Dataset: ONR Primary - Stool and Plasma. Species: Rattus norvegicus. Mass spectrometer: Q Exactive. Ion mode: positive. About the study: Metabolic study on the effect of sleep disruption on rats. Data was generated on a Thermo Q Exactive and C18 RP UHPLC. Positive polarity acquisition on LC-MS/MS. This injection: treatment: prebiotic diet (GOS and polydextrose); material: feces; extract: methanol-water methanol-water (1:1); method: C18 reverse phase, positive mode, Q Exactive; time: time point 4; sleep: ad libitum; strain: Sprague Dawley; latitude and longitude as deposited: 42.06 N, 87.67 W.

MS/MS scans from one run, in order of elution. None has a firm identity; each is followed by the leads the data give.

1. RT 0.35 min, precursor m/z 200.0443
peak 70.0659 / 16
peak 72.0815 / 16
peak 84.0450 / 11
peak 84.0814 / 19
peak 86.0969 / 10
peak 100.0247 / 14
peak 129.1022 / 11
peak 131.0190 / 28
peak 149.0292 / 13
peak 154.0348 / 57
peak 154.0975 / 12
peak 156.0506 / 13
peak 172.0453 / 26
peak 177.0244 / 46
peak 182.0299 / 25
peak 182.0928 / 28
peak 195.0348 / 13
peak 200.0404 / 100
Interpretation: Fragments with one fitting formula: 84.0450 C4H6NO+. Possible markers: 84.0450 (glutamate or glutamine fragment).

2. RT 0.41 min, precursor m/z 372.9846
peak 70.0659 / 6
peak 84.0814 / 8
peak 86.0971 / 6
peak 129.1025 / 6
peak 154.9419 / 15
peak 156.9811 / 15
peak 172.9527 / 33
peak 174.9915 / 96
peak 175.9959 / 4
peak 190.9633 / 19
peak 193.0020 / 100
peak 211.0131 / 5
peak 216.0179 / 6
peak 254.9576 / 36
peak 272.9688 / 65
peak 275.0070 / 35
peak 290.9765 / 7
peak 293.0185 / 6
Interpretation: Fragments with one fitting formula: 129.1025 C6H13N2O+, 86.0971 C5H12N+, 84.0814 C5H10N+, 70.0659 C4H8N+.

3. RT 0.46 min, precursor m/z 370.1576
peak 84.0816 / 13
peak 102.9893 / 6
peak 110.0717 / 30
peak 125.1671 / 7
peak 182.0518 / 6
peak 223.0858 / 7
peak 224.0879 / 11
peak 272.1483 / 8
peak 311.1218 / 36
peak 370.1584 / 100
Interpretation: Likely formula C14H25N3O7 ([M+Na]+, ion C14H25N3NaO7+). Another ion of the same compound would help confirm this.
Peaks:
84.0816 = C5H10N+
110.0717 = C5H8N3+
224.0879 = C6H14N3O6+
272.1483 = C11H23NNaO5+
311.1218 = C12H20N2NaO6+
370.1584 = C14H25N3NaO7+ precursor

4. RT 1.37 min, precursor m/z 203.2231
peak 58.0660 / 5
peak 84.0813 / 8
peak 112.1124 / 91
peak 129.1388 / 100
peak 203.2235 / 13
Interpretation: Likely formula C10H26N4 ([M+H]+, ion C10H27N4+).
Chance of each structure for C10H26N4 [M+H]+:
Spermine, NCCCNCCCCNCCCN, p=30%
other, p=70%
Peaks:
58.0660 = C3H8N+
84.0813 = C5H10N+
129.1388 = C7H17N2+
203.2235 = C10H27N4+ precursor

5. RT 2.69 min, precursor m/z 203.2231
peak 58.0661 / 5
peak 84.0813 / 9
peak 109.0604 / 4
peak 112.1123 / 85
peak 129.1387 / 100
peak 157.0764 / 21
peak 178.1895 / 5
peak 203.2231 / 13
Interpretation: Likely formula C10H26N4 ([M+H]+, ion C10H27N4+).

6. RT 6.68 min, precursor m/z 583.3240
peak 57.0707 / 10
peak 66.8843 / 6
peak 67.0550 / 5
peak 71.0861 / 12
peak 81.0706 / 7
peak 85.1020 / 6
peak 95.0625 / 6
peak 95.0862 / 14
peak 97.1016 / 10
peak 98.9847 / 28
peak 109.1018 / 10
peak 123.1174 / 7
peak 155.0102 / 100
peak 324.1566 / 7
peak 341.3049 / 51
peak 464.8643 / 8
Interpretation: Likely the lipid LPI 18:0 (C27H53O12P, [M+H-H2O]+).
Peaks:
57.0707 = C4H9+
67.0550 = C5H7+
71.0861 = C5H11+
81.0706 = C6H9+
85.1020 = C6H13+
95.0862 = C7H11+
97.1016 = C7H13+
98.9847 = H4O4P+
109.1018 = C8H13+
123.1174 = C9H15+
155.0102 = C3H8O5P+
341.3049 = C21H41O3+

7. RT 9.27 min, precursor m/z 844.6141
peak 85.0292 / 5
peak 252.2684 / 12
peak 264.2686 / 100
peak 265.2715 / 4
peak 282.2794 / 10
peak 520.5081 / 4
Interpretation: Tentative composition C46H86NO12+. Likely class: Sphingolipids.
Peaks:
85.0292 = C4H5O2+
252.2684 = C17H34N+
264.2686 = C18H34N+
282.2794 = C18H36NO+
520.5081 = C34H66NO2+

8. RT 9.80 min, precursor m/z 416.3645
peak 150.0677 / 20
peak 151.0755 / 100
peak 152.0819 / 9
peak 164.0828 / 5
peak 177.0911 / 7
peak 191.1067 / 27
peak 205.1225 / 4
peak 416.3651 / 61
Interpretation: Fragments with one fitting formula: 152.0819 C7H10N3O+. Tentative formulas, best first: C24H51NO2P+, score 0.14.

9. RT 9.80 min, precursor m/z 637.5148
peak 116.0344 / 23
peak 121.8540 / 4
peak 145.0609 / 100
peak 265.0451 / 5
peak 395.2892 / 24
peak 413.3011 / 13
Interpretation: Tentative composition C37H69N2O6+. Another ion of the same compound would help confirm this.
Peaks:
116.0344 = C4H6NO3+
145.0609 = C5H9N2O3+
413.3011 = C22H41N2O5+
